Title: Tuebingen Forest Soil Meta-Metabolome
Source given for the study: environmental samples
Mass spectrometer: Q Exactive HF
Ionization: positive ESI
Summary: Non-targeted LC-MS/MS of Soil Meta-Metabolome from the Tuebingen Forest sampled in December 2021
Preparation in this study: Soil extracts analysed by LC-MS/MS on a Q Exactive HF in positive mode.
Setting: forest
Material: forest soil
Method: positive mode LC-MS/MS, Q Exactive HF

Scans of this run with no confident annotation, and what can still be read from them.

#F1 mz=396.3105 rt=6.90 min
Large, over 25%:
74.097 [C4H12N+]
Medium, 5 to 25%:
57.070 [C4H9+],145.028 [C9H5O2+],146.032,177.054 [C10H9O3+],178.058,217.886
Small, up to 5%:
69.070,75.100,81.070,93.070,95.086,107.086 [C8H11+],109.101,121.101,133.101,137.059,145.101,147.044,159.117,187.111 [C13H15O+],298.986
Call: Ion formula probably C23H42NO4+.

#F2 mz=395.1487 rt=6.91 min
Large, over 25%:
74.097,145.028 [C9H5O2+],177.055 [C10H9O3+]
Medium, 5 to 25%:
57.071 [C4H9+],75.100,107.086 [C8H11+],117.033 [C8H5O+],178.058,201.091 [C13H13O2+]
Small, up to 5%:
69.070,81.070,93.070,95.086 [C7H11+],105.070,119.085,121.101,137.060,146.032,149.059,159.116,187.111 [C13H15O+],220.159
Call: Likely formula C23H22O6 ([M+H]+, ion C23H23O6+). Class: Cinnamic acids and derivatives.

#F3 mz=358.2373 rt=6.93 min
Large, over 25%:
145.101,299.200 [C20H27O2+ loss of C2H5NO]
Medium, 5 to 25%:
74.097 [C4H12N+],133.101,300.204
Small, up to 5%:
60.045 [C2H6NO+],81.070 [C6H9+],95.086,105.070,107.086 [C8H11+],109.102 [C8H13+],119.086,121.101,146.105,147.117,159.117,171.117,173.133,218.028,253.195,301.209,315.159
Call: Ion formula probably C22H32NO3+.

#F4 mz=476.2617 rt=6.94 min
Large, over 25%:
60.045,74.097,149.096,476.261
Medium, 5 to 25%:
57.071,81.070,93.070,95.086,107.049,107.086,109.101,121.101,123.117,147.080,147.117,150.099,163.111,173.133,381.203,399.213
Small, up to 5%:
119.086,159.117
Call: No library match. No formula scored well. Fragments with one fitting formula: 163.111 C11H15O+, 123.117 C9H15+, 109.101 C8H13+, 107.086 C8H11+, 107.049 C7H7O+, 95.086 C7H11+, 93.070 C7H9+, 81.070 C6H9+.

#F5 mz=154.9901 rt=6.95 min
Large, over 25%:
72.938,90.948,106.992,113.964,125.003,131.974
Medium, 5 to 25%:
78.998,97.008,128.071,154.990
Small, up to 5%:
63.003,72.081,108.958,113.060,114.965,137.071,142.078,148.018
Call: Probably not a sample metabolite as such: iron adduct ion, FeC4H7N2O+.

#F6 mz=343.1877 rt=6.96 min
Large, over 25%:
343.187 [precursor]
Medium, 5 to 25%:
69.034 [C4H5O+],69.071 [C5H9+],74.097,81.070 [C6H9+],93.070 [C7H9+],95.086 [C7H11+],107.086 [C8H11+],109.101 [C8H13+],119.086 [C9H11+],121.101,133.101,145.101,149.096,159.117,184.134,203.106 [C13H15O2+]
Small, up to 5%:
131.085,137.060 [C8H9O2+],175.039 [C10H7O3+],185.133 [C14H17+],283.170 [C19H23O2+ loss of H5NaO2]
Call: Likely formula C19H28O4 ([M+Na]+, ion C19H28NaO4+). This ion alone may not settle the call.

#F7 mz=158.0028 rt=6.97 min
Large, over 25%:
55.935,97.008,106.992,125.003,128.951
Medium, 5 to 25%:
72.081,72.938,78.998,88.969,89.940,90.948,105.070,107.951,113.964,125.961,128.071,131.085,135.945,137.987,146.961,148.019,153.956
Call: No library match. No formula scored well.

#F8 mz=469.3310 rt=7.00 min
Large, over 25%:
74.097
Medium, 5 to 25%:
57.070 [C4H9+],69.070 [C5H9+],81.070 [C6H9+],93.070 [C7H9+],95.086 [C7H11+],105.070 [C8H9+],107.086 [C8H11+],109.101 [C8H13+],119.086 [C9H11+],121.102,123.117 [C9H15+],133.101,135.081 [C9H11O+],135.117,145.101,147.117,149.132 [C11H17+],159.117,173.132,181.122 [C11H17O2+],187.148 [C14H19+]
Call: Likely formula C30H44O4 ([M+H]+, ion C30H45O4+). Class: Prenol lipids.

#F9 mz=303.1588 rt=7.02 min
Large, over 25%:
161.060 [C10H9O2+],187.075 [C12H11O2+]
Medium, 5 to 25%:
69.071 [C5H9+],81.070 [C6H9+],93.070 [C7H9+],95.086 [C7H11+],105.070 [C8H9+],107.086 [C8H11+],109.101 [C8H13+],119.086 [C9H11+],121.101,133.101,159.117,162.063,173.060 [C11H9O2+],177.055 [C10H9O3+],243.138 [C16H19O2+ loss of C2H4O2],257.190
Small, up to 5%:
123.117 [C9H15+],135.117,145.101,147.117
Call: Likely formula C18H22O4 ([M+H]+, ion C18H23O4+).
Candidates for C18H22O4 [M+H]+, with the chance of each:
  COC(=O)C1(C)CCCC2(C)c3ccc(O)cc3C(=O)CC12 0.10
  COC(=O)C1(C)CCCC2(C)c3cc(O)c(O)cc3C=CC12 0.08
  COC(=O)C1(C)CCCC2(C)c3cc(O)ccc3C(=O)CC12 (in silico) 0.03
  something else 0.79

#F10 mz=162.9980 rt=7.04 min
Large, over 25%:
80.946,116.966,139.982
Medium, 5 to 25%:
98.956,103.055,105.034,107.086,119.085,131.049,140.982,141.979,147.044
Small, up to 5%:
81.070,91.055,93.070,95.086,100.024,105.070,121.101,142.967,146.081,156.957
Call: Reads as inorganic or metal-containing ion.

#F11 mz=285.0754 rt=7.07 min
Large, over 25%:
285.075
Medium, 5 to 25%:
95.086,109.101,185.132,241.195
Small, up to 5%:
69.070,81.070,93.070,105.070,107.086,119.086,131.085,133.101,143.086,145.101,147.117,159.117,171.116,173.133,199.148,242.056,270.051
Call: Ion formula probably C16H13O5+. May be an in-source fragment.

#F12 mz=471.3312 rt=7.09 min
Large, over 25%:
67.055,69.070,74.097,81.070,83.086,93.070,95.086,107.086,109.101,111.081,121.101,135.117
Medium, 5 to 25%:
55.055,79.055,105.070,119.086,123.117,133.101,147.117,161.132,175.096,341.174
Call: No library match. No formula scored well. Fragments with one fitting formula: 161.132 C12H17+, 123.117 C9H15+, 119.086 C9H11+, 111.081 C7H11O+, 109.101 C8H13+, 107.086 C8H11+, 105.070 C8H9+, 95.086 C7H11+, 93.070 C7H9+, 83.086 C6H11+, 81.070 C6H9+, 79.055 C6H7+, 74.097 C4H12N+.

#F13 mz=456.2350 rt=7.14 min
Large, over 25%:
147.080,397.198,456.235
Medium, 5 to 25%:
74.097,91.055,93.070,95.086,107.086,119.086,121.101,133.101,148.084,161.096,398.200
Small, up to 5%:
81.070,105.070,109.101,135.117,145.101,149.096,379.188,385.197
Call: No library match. Tentative formulas, best first: C19H39NO9P+ (76% of fragment height). Fragments with one fitting formula: 161.096 C11H13O+, 119.086 C9H11+, 107.086 C8H11+, 95.086 C7H11+, 93.070 C7H9+, 91.055 C7H7+.

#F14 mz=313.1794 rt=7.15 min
Large, over 25%:
147.080 [C10H11O+],161.096 [C11H13O+],187.112 [C13H15O+],267.174 [C19H23O+ loss of CH2O2],269.189 [C19H25O+ loss of CO2],300.063,313.179 [precursor]
Medium, 5 to 25%:
81.070 [C6H9+],93.070 [C7H9+],95.086 [C7H11+],107.086 [C8H11+],109.101 [C8H13+],121.101,145.065 [C10H9O+],145.101,159.080 [C11H11O+],173.132,185.096 [C13H13O+],209.132 [C16H17+],211.112 [C15H15O+],251.179 [C19H23+ loss of CH2O3],297.185
Call: Ion formula C20H25O3+; adduct and structure open.

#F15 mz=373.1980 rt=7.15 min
Large, over 25%:
373.198 [precursor]
Medium, 5 to 25%:
74.097,149.096
Small, up to 5%:
57.071 [C4H9+],81.070 [C6H9+],93.070 [C7H9+],95.086 [C7H11+],107.086 [C8H11+],109.101 [C8H13+],119.085 [C9H11+],121.101,123.117 [C9H15+],133.101,145.101,147.080 [C10H11O+],147.117,159.117,161.095 [C11H13O+],175.111 [C12H15O+],189.127 [C13H17O+],269.189 [C19H25O+],271.205 [C19H27O+]
Call: Likely formula C20H30O5 ([M+Na]+, ion C20H30NaO5+).

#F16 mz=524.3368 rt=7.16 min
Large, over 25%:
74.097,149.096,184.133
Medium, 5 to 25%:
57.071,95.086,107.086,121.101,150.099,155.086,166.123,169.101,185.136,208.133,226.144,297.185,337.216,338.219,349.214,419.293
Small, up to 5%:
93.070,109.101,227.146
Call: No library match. No formula scored well. Fragments with one fitting formula: 169.101 C13H13+, 166.123 C10H16NO+, 155.086 C12H11+, 107.086 C8H11+, 95.086 C7H11+.

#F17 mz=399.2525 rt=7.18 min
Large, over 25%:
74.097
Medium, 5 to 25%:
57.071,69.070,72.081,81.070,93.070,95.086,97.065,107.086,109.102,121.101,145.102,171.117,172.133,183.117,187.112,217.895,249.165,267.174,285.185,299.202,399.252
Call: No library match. No formula scored well. Fragments with one fitting formula: 172.133 C9H18NO2+, 109.102 C8H13+, 107.086 C8H11+, 97.065 C6H9O+, 95.086 C7H11+, 93.070 C7H9+, 81.070 C6H9+.

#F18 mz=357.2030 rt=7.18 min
Large, over 25%:
357.204 [precursor]
Medium, 5 to 25%:
69.070 [C5H9+],74.097,81.070 [C6H9+],93.070 [C7H9+],95.086 [C7H11+],107.086 [C8H11+],109.102 [C8H13+],121.101,131.086,133.101,137.060 [C8H9O2+],145.101,151.039 [C8H7O3+],159.117,218.951,253.196 [C19H25+],255.174 [C18H23O+]
Small, up to 5%:
60.045,105.070 [C8H9+],135.117,299.201 [C20H27O2+ loss of H3NaO2]
Call: Likely formula C20H30O4 ([M+Na]+, ion C20H30NaO4+).

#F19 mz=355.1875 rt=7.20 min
Large, over 25%:
74.097,137.060 [C8H9O2+],355.188 [precursor]
Medium, 5 to 25%:
57.070 [C4H9+],81.070 [C6H9+],93.070 [C7H9+],95.086 [C7H11+],107.086 [C8H11+],109.102 [C8H13+],119.086 [C9H11+],121.101,145.101,147.080 [C10H11O+],151.039 [C8H7O3+],169.101 [C13H13+],251.178,253.195 [C19H25+],271.143,311.163,337.177,338.181,339.195
Call: Likely formula C20H28O4 ([M+Na]+, ion C20H28NaO4+).

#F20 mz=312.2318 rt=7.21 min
Large, over 25%:
95.086 [C7H11+],109.101 [C8H13+],131.085,147.080 [C10H11O+],161.059,171.117,185.096 [C13H13O+],187.112 [C13H15O+],211.148 [C16H19+],222.067,225.091,253.086,253.195 [C19H25+ loss of C2H5NO],267.174 [C19H23O+ loss of C2H7N],269.189 [C19H25O+ loss of C2H5N],281.081,300.062
Medium, 5 to 25%:
155.085 [C12H11+],189.054,210.068,238.063,254.090
Call: Ion formula C21H30NO+; adduct and structure open. This scan alone may not settle the call.

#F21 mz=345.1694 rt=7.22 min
Large, over 25%:
109.101 [C8H13+],287.200
Medium, 5 to 25%:
74.097,81.070 [C6H9+],93.070 [C7H9+],95.086 [C7H11+],107.086 [C8H11+],119.085 [C9H11+],121.101,133.101,145.101,149.096,171.117,225.091 [C15H13O2+],267.138 [C18H19O2+ loss of C2H6O3],269.189,281.154 [C19H21O2+ loss of CH2O2 + H2O],283.168,288.204,301.180 [C19H25O3+ loss of CO2],315.195,332.068
Call: Likely formula C20H24O5 ([M+H]+, ion C20H25O5+).

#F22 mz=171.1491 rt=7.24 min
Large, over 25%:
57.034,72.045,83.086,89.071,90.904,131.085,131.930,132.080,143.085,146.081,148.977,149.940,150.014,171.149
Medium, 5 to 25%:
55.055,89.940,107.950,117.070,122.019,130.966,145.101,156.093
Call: Likely formula C9H18N2O ([M+H]+, ion C9H19N2O+). Much of the strong signal is not assigned to this ion.
